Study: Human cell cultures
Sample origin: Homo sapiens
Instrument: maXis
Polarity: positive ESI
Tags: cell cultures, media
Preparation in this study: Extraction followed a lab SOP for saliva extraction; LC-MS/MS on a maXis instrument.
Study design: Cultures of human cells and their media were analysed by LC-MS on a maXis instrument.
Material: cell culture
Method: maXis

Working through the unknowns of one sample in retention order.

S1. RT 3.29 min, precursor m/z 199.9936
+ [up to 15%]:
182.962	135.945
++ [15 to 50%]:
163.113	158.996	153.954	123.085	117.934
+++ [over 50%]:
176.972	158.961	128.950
Likely inorganic or metal-containing ion. This scan alone may not settle the call. Confidence 0.77.

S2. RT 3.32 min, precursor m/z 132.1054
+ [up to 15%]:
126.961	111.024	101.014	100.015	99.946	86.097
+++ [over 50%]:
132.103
Ion C6H14NO2+, likely [M+H]+ of C6H13NO2; structure open.

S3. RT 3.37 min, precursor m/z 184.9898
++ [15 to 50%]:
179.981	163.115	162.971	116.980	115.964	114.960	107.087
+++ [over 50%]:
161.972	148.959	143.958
Likely inorganic or metal-containing ion. This scan alone may not settle the call. Confidence 0.72.

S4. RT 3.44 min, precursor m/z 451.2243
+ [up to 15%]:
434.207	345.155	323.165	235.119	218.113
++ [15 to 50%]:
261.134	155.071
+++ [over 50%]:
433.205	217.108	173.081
Ion formula probably C20H35O11+. This scan alone may not settle the call. Confidence 0.68.
Peak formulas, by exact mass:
- 433.205 C20H33O10+ (loss of H2O)
- 345.155 C16H25O8+
- 261.134 C12H21O6+
- 235.119 C10H19O6+
- 217.108 C10H17O5+
- 173.081 C8H13O4+
- 155.071 C8H11O3+

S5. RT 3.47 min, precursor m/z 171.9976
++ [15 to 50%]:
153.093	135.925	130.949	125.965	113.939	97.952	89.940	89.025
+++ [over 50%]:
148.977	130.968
Likely inorganic or metal-containing ion. This scan alone may not settle the call. Confidence 0.78.

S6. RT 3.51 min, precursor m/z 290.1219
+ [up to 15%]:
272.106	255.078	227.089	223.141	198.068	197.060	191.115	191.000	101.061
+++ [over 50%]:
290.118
Tentative formulas, best first: C11H20N3O4S+, score 0.09.

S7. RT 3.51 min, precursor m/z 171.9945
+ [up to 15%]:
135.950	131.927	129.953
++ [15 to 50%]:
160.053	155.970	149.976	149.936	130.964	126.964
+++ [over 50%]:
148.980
Likely inorganic or metal-containing ion. This scan alone may not settle the call. Confidence 0.78.

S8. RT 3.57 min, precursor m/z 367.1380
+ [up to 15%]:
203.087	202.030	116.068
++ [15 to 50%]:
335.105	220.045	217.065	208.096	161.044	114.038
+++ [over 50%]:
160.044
Tentatively COC(=O)C(NC(=O)Cc1ccccc1)C1NC(C(=O)O)C(C)(C)S1 (C17H22N2O5S, [M+H]+). Class: Carboxylic acids and derivatives. Confidence 0.69.
Candidates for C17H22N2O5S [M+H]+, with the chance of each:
- COC(=O)C(NC(=O)Cc1ccccc1)C1NC(C(=O)O)C(C)(C)S1 0.69
- something else 0.31
Peak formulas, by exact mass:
- 335.105 C16H19N2O4S+ (loss of CH4O)
- 220.045 C11H10NO2S+
- 208.096 C11H14NO3+
- 160.044 C6H10NO2S+
- 114.038 C5H8NS+
